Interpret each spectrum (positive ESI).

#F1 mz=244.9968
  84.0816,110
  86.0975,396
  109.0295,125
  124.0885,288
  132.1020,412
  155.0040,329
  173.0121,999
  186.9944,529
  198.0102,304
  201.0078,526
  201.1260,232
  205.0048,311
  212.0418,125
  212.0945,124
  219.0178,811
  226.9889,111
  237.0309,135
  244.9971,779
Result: Likely metal adduct ion. tR 45 s.

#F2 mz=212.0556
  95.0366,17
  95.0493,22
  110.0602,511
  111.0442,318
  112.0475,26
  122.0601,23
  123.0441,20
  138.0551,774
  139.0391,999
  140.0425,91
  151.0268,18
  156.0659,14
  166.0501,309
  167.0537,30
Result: [M+H]+ of C9H9NO5, probably DIMBOA, COc1ccc2c(c1)OC(O)C(=O)N2O. tR 45 s.
Peaks: 110.0602: C6H8NO+ | 111.0442: C6H7O2+ | 138.0551: C7H8NO2+ loss of C2H2O3 | 139.0391: C7H7O3+ loss of C2H3NO2 | 166.0501: C8H8NO3+ loss of CH2O2
Candidates for C9H9NO5 [M+H]+, with the chance of each: DIMBOA, COc1ccc2c(c1)OC(O)C(=O)N2O, p=0.74 | 2,5-dihydroxy-7-methoxy-4H-1,4-benzoxazin-3-one, COc1cc(O)c2c(c1)OC(O)C(=O)N2, p=0.03 | other, p=0.23

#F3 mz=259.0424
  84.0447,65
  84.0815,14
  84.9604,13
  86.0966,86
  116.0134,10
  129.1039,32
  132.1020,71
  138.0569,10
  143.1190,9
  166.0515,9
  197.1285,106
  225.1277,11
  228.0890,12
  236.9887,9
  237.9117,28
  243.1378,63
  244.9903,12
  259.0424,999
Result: Low-mass fragments fit 84.0447 C4H6NO+. No confident formula. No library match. tR 45 s.

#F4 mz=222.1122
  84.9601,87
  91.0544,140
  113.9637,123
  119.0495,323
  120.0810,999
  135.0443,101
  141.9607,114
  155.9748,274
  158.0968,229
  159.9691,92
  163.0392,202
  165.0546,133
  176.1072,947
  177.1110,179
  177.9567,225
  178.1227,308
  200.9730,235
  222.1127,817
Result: Ion C12H16NO3+, likely [M+H]+ of C12H15NO3; structure open. tR 46 s.
Peaks: 91.0544: C7H7+ | 119.0495: C8H7O+ | 120.0810: C8H10N+ | 135.0443: C8H7O2+ loss of C4H9NO | 158.0968: C11H12N+ loss of CH2O2 + H2O | 163.0392: C9H7O3+ loss of C3H9N | 165.0546: C9H9O3+ loss of C3H7N | 176.1072: C11H14NO+ loss of CH2O2 | 178.1227: C11H16NO+ loss of CO2 | 222.1127: precursor

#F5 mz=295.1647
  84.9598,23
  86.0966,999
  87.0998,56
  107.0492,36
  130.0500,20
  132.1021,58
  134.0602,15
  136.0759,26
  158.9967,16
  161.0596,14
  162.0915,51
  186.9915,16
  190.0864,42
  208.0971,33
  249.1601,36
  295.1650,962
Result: Tentatively Ile-Tyr, CCC(C)C(N)C(=O)NC(Cc1ccc(O)cc1)C(=O)O or a related isomer (C15H22N2O4, [M+H]+). Likely class: Carboxylic acids and derivatives. tR 46 s.
Peaks: 86.0966: C5H12N+ | 132.1021: C6H14NO2+ | 162.0915: C10H12NO+ | 190.0864: C11H12NO2+ | 295.1650: precursor
Candidates for C15H22N2O4 [M+H]+, with the chance of each: H-Leu-Tyr-OH, CC(C)CC(N)C(=O)NC(Cc1ccc(O)cc1)C(=O)O, p=0.15 | Ile-Tyr, CCC(C)C(N)C(=O)NC(Cc1ccc(O)cc1)C(=O)O, p=0.05 | other, p=0.80

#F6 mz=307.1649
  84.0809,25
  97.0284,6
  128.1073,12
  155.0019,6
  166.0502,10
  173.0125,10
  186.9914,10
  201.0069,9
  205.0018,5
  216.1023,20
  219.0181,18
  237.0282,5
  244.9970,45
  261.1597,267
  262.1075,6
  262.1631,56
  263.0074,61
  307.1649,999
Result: Probably not a sample metabolite as such: calcium adduct ion, CaC10H27N4O4+. tR 46 s.

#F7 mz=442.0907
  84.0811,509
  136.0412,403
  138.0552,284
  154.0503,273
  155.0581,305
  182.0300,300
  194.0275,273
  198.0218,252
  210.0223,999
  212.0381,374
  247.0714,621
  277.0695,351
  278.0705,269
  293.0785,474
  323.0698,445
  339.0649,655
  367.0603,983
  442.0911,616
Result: Mass differences fit C2H5NO2 to 367.0603. Low-mass fragments fit 154.0503 C7H8NO3+, 138.0552 C7H8NO2+, 84.0811 C5H10N+. Ranked ion formulas (unconfirmed): C17H20N3O9S+ (score 0.18, explains 95%). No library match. tR 49 s.

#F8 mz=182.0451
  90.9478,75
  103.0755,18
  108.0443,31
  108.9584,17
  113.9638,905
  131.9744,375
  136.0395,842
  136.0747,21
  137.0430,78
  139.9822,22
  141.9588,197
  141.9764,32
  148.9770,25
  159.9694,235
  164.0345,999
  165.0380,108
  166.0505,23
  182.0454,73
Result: Likely DIBOA, O=C1C(O)Oc2ccccc2N1O or a close isomer (C8H7NO4, [M+H]+). tR 50 s.
Peaks: 136.0395: C7H6NO2+ loss of CH2O2 | 164.0345: C8H6NO3+ loss of H2O | 182.0454: precursor
Candidates for C8H7NO4 [M+H]+, with the chance of each: DIBOA, O=C1C(O)Oc2ccccc2N1O, p=0.46 | O=C1Nc2ccc(O)cc2OC1O, p=0.04 | other, p=0.50

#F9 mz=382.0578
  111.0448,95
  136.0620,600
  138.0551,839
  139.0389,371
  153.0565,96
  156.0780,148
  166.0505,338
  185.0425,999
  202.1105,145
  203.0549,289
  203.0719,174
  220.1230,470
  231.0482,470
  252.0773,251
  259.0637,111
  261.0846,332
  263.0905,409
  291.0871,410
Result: Low-mass fragments fit 138.0551 C7H8NO2+, 111.0448 C6H7O2+. No confident formula. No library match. tR 51 s.

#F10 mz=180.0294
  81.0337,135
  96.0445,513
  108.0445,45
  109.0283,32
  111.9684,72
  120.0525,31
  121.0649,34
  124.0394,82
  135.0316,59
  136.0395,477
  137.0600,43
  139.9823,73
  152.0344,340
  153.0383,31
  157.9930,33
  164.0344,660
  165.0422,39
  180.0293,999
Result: Composition C8H6NO4+; not identified further. tR 52 s.
Peaks: 81.0337: C5H5O+ loss of C3HNO3 | 96.0445: C5H6NO+ loss of C3O3 | 108.0445: C6H6NO+ loss of C2O3 | 109.0283: C6H5O2+ loss of C2HNO2 | 124.0394: C6H6NO2+ loss of C2O2 | 136.0395: C7H6NO2+ loss of CO2 | 152.0344: C7H6NO3+ loss of CO | 180.0293: precursor
Candidates, with the chance of each: 7-hydroxy-4H-1,4-benzoxazine-2,3-dione, O=c1[nH]c2ccc(O)cc2oc1=O as [M+H]+, p=0.09 | TRIBOA, O=C1C(O)Oc2cc(O)ccc2N1O as [M+H-H2O]+, p=0.06 | other, p=0.85

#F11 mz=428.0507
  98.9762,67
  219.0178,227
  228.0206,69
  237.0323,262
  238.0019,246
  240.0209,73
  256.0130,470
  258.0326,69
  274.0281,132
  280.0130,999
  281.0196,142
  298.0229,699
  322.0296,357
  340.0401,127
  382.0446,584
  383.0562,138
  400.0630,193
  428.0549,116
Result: Likely metal adduct ion. tR 52 s.

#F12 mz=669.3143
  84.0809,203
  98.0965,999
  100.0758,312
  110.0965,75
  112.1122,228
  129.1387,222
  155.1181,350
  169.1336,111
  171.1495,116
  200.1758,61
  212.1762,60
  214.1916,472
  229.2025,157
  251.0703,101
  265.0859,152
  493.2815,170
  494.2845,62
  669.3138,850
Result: Ion C34H45N4O10+, likely [M+H]+ of C34H44N4O10; structure open. tR 52 s.
Peaks: 84.0809: C5H10N+ | 98.0965: C6H12N+ | 100.0758: C5H10NO+ | 110.0965: C7H12N+ | 112.1122: C7H14N+ | 129.1387: C7H17N2+ | 155.1181: C8H15N2O+ | 169.1336: C9H17N2O+ | 171.1495: C9H19N2O+ | 200.1758: C10H22N3O+ | 212.1762: C11H22N3O+ | 214.1916: C11H24N3O+ | 229.2025: C11H25N4O+ | 251.0703: C16H11O3+ | 265.0859: C17H13O3+ | 493.2815: C28H37N4O4+ | 669.3138: precursor

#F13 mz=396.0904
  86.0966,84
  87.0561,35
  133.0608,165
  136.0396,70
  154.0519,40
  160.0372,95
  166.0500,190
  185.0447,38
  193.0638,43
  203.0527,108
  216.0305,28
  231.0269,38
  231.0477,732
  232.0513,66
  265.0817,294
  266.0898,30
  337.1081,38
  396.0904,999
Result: Tentatively DIMBOA + O-Hex, COc1ccc2c(c1)OC(OC1OC(CO)C(O)C(O)C1O)C(=O)N2O or a related isomer (C15H19NO10, [M+Na]+). This scan alone may not settle the call. tR 52 s.
Peaks: 86.0966: C5H12N+ | 136.0396: C7H6NO2+ | 160.0372: C7H7NNaO2+ | 166.0500: C8H8NO3+ | 185.0447: C8H9O5+ | 203.0527: C6H12NaO6+ | 231.0269: C10H8NaO5+ | 231.0477: C7H12NaO7+ | 396.0904: precursor
Candidates for C15H19NO10 [M+Na]+, with the chance of each: DIMBOA + O-Hex, COc1ccc2c(c1)OC(OC1OC(CO)C(O)C(O)C1O)C(=O)N2O, p=0.63 | O=C1C(OC2OC(CO)C(O)C(O)C2O)Oc2cc(CO)ccc2N1O, p=0.04 | COC(=O)CC(C=CC(=O)O)=C(C#N)OC1OC(CO)C(O)C(O)C1O, p=0.03 | other, p=0.30

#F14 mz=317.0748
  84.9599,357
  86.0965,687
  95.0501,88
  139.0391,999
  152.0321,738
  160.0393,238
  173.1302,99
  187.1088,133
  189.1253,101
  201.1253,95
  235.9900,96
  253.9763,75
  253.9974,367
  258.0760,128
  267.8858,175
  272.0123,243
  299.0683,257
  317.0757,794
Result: Low-mass fragments fit 139.0391 C7H7O3+, 86.0965 C5H12N+. No confident formula. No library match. tR 53 s.

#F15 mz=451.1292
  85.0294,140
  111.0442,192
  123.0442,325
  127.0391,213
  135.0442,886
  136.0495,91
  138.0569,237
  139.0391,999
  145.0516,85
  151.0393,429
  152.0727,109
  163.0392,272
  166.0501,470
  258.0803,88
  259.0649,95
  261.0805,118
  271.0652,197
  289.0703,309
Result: Mass differences fit C6H12O6 to 271.0652. Low-mass fragments fit 139.0391 C7H7O3+, 127.0391 C6H7O3+, 123.0442 C7H7O2+, 111.0442 C6H7O2+. Ranked ion formulas (unconfirmed): C19H23N4O7S+ (score 0.20, explains 93%). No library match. tR 53 s.

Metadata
Source: Zea mays
Instrument: Q-Exactive
Preparation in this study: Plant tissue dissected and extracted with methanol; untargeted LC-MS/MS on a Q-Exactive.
Extract: methanol
Material: corn plant tissue
Treatment: untreated control
Dataset: Corn-Bacillus Interaction V
Keywords: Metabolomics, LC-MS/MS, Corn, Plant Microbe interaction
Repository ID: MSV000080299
